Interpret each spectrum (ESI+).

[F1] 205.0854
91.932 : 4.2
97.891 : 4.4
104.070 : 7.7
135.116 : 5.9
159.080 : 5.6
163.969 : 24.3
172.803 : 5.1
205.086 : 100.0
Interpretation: Tentative composition C12H13O3+. A better scan would help confirm this. It comes off at 21.2 min.

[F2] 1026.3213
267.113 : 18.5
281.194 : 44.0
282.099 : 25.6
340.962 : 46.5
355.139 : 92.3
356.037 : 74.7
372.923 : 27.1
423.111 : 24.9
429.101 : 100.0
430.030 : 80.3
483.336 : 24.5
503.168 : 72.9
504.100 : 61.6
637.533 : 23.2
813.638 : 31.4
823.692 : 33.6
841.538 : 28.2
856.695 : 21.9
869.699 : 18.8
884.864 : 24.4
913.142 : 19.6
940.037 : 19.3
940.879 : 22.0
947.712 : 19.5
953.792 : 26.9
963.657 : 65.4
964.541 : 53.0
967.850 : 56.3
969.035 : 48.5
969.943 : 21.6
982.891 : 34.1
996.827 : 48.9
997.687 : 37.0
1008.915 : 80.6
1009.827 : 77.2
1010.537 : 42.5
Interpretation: Reads as siloxane background ion. A better scan would help confirm this. It comes off at 22.1 min.

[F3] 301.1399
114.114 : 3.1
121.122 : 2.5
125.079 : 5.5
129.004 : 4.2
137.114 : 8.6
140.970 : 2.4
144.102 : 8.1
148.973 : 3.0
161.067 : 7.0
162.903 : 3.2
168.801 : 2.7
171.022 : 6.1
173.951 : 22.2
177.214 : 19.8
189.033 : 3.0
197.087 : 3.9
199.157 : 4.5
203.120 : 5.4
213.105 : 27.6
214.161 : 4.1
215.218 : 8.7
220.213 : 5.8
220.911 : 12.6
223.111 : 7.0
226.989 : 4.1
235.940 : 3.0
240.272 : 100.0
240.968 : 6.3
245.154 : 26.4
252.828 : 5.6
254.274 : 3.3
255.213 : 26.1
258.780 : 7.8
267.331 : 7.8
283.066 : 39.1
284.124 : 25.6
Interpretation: Ion formula C16H22NaO4+; adduct and structure open. This ion alone may not settle the call. Some main peaks are unassigned, so the spectrum may be mixed. It comes off at 21.2 min.

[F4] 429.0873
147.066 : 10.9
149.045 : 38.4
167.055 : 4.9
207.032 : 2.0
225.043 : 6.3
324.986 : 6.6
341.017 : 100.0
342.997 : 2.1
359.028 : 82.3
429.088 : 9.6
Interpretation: Reads as siloxane background ion. It comes off at 21.5 min.

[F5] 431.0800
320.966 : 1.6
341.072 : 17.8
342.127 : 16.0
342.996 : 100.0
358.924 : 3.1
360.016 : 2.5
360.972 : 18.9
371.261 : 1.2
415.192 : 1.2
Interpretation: Reads as inorganic or metal-containing ion. A better scan would help confirm this. It comes off at 21.6 min.

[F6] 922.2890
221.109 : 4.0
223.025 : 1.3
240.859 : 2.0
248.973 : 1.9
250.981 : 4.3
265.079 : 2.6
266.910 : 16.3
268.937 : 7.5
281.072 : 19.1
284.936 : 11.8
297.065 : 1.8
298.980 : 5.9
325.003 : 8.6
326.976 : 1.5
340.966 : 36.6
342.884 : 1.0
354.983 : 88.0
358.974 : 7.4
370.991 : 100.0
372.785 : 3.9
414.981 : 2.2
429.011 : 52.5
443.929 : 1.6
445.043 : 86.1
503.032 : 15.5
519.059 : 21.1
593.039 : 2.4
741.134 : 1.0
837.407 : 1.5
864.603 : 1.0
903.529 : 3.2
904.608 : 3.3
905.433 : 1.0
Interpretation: Reads as siloxane background ion. A better scan would help confirm this. It comes off at 22.2 min.

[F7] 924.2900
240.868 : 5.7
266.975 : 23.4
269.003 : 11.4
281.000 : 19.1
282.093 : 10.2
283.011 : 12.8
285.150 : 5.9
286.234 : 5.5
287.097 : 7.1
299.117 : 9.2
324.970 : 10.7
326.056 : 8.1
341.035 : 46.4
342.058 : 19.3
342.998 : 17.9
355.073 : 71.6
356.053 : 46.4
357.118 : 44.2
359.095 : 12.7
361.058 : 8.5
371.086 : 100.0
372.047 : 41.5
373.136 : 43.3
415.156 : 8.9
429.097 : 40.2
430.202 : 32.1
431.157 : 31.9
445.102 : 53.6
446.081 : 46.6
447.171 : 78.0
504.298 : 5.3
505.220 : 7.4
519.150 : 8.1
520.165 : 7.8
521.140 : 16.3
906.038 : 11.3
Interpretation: Reads as siloxane background ion. A better scan would help confirm this. It comes off at 22.2 min.

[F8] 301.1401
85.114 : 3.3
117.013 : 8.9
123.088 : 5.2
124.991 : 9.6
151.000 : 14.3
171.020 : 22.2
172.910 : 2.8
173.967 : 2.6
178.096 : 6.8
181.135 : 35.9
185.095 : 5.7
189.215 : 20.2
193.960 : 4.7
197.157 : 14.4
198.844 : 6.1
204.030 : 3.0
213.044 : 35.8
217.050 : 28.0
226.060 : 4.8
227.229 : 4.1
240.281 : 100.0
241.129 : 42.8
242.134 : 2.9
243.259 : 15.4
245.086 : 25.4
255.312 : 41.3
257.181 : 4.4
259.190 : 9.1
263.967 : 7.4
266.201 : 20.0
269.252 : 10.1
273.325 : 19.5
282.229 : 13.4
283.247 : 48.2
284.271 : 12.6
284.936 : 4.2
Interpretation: Ion formula C16H22NaO4+; adduct and structure open. This ion alone may not settle the call. Some main peaks are unassigned, so the spectrum may be mixed. It comes off at 22.3 min.

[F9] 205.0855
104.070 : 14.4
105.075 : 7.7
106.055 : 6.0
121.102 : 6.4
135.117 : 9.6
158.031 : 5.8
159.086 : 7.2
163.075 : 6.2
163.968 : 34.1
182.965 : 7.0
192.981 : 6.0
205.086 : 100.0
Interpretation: Tentative composition C12H13O3+. A better scan would help confirm this. It comes off at 22.3 min.

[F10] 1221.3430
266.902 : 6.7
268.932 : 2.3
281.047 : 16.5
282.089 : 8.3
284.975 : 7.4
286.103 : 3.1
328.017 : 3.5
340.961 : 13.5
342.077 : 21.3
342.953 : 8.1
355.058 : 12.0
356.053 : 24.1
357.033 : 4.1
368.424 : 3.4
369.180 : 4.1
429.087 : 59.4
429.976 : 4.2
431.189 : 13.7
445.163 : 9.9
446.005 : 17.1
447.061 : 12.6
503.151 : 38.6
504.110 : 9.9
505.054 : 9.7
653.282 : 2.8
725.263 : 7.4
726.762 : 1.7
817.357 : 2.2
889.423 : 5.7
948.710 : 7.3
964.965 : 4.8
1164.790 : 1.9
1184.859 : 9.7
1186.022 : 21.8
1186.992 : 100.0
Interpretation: Tentative composition C62H61O26+. It comes off at 22.2 min.
Fragment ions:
  340.961 = C8H5O15+
  356.053 = C18H12O8+•
  429.087 = C14H21O15+
  431.189 = C20H31O10+
  445.163 = C27H25O6+
  447.061 = C13H19O17+

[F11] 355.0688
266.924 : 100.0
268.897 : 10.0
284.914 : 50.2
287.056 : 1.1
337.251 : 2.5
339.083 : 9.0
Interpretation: Reads as siloxane background ion. A better scan would help confirm this. It comes off at 21.6 min.

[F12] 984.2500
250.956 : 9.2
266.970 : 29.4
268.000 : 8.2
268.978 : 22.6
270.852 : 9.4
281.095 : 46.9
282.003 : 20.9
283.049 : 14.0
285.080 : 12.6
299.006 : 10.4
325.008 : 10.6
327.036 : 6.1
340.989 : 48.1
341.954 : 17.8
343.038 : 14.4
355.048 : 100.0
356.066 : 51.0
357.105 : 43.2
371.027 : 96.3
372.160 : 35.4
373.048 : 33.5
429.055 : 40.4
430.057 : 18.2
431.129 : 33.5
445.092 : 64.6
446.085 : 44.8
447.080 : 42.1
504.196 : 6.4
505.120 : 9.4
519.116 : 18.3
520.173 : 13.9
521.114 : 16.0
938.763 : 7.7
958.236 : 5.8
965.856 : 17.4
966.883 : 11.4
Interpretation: Reads as siloxane background ion. A better scan would help confirm this. It comes off at 21.8 min.

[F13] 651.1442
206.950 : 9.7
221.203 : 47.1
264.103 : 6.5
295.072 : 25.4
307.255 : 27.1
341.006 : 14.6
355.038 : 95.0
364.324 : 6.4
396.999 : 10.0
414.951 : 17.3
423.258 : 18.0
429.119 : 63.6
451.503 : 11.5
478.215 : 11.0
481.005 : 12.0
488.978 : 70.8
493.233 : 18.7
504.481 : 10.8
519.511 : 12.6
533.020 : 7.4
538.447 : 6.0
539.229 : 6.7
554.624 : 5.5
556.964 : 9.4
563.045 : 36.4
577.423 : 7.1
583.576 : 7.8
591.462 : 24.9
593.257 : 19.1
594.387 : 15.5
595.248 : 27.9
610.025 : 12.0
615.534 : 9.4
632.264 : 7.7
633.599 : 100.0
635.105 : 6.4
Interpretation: Reads as siloxane background ion. A better scan would help confirm this. It comes off at 21.6 min.

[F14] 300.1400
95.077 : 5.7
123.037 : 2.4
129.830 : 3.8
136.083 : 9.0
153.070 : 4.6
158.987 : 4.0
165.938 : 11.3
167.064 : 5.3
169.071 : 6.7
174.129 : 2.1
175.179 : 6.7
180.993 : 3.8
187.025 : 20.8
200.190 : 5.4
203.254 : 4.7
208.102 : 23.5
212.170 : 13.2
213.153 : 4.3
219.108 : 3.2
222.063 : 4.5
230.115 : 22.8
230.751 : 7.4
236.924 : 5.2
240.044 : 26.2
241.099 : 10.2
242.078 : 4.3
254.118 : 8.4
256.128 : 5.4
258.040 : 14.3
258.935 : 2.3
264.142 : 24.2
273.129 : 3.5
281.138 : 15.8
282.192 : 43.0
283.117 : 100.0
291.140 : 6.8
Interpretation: Tentative composition C10H18N7O4+. It comes off at 21.9 min.

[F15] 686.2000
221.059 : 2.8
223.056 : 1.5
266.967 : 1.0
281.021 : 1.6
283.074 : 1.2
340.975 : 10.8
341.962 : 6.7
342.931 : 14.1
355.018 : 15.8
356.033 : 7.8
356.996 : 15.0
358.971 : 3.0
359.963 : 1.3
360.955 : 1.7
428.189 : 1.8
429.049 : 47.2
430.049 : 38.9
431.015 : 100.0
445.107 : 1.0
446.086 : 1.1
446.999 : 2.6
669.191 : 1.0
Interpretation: Reads as siloxane background ion. A better scan would help confirm this. It comes off at 21.5 min.

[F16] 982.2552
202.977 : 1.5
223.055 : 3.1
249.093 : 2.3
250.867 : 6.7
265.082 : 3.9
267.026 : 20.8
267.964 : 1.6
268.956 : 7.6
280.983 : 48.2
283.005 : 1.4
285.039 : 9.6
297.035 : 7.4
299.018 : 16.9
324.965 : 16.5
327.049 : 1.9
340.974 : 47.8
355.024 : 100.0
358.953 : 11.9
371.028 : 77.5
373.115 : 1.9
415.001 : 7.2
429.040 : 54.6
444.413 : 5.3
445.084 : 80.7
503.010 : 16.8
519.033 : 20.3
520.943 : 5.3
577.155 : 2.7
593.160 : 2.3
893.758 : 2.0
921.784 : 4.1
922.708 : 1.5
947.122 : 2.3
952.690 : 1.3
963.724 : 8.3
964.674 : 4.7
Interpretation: Reads as siloxane background ion. A better scan would help confirm this. It comes off at 21.8 min.

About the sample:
MS platform: LTQ Velos ETD
Method: LC-MS/MS lipidomics, positive mode
Run type: blank
Title: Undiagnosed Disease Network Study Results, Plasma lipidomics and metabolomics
